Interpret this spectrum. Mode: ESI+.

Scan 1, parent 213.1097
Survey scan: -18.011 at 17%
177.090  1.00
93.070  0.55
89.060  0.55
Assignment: Ion C11H17O4+, likely [M+H]+ of C11H16O4; structure open. This scan alone may not settle the call. Observed at 4.0 min. Energy setting: 20.
Peak formulas, by exact mass: 89.060 C4H9O2+; 93.070 C7H9+; 177.090 C11H13O2+ loss of 2 H2O

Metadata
Species: Homo sapiens
Acquired on: Bruker Impact II QqTOF
Preparation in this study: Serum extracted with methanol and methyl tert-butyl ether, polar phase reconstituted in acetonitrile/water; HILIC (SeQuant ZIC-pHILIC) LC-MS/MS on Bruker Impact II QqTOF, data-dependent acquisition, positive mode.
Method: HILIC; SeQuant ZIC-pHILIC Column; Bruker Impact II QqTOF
Clinical group: compensated NAFLD-related cirrhosis
Material: serum
Sample: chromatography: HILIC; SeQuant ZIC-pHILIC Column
Dataset: Cirrhosis-related metabolomics study
